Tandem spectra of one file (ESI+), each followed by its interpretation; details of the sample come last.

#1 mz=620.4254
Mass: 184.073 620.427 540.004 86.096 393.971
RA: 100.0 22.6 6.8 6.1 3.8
label: [C5H15NO4P+] [C32H63NO8P+ precursor] - [C5H12N+] -
Likely the lipid PC 24:1 (C32H62NO8P, [M+H]+). RT = 1430 s

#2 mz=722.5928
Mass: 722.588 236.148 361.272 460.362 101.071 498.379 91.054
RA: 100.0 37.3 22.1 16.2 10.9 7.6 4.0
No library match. No formula scored well. Small ions: 101.071 C4H9N2O+, 91.054 C7H7+. RT = 1400 s

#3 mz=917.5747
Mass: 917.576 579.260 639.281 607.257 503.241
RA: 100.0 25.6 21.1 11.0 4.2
label: [C56H77N4O7+ precursor] [C34H35N4O5+] [C36H39N4O7+] [C37H37NO7+•] [C31H35O6+]
[M+H]+ of C56H76N4O7; a weak lead is C=Cc1c(C)c2cc3nc(c4c5nc(cc6[nH]c(cc1[nH]2)c(C)c6CC)C(C)=C5C(=O)OC4(OC)C(=O)OC)C(CCC(=O)OCC=C(C)CCCC(C)CCCC(C)CCCC(C)C)C3C or something close to it. Likely class: Tetrapyrroles and derivatives. RT = 1398 s.
Structure candidates for C56H76N4O7 [M+H]+, most likely first: C=Cc1c(C)c2cc3nc(c4c5nc(cc6[nH]c(cc1[nH]2)c(C)c6CC)C(C)=C5C(=O)OC4(OC)C(=O)OC)C(CCC(=O)OCC=C(C)CCCC(C)CCCC(C)CCCC(C)C)C3C, p=0.24; C=Cc1c2[nH]c(c1C)C=C1N=C(C(=C(O)C(=O)OC)C3=NC(=CC4=NC(=C2)C(C)=C4CC)C(C)=C3C(=O)OC)C(CCC(=O)OCC=C(C)CCCC(C)CCCC(C)CCCC(C)C)C1C, p=0.24; other, p=0.52

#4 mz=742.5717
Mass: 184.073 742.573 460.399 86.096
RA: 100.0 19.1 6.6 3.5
label: [C5H15NO4P+] [C42H81NO7P+ precursor] - -
Likely formula C42H80NO7P ([M+H]+, ion C42H81NO7P+). RT = 1402 s

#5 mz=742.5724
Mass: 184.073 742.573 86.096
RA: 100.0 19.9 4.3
label: [C5H15NO4P+] [C42H81NO7P+ precursor] [C5H12N+]
Likely formula C42H80NO7P ([M+H]+, ion C42H81NO7P+). RT = 1405 s

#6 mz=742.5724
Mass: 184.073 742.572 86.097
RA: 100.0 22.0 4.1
label: [C5H15NO4P+] [C42H81NO7P+ precursor] [C5H12N+]
Likely formula C42H80NO7P ([M+H]+, ion C42H81NO7P+). RT = 1406 s

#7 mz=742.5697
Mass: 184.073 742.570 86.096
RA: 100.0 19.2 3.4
label: [C5H15NO4P+] [C42H81NO7P+ precursor] -
Likely formula C42H80NO7P ([M+H]+, ion C42H81NO7P+). RT = 1404 s

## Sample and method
Sample origin: Orbicella faveolata
MS platform: impact II
Preparation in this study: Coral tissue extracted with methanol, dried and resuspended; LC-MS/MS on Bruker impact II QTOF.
Sample metadata: treatment: amoxicillin; setting: ECA; time: Summer; material: coral tissue extract
Project: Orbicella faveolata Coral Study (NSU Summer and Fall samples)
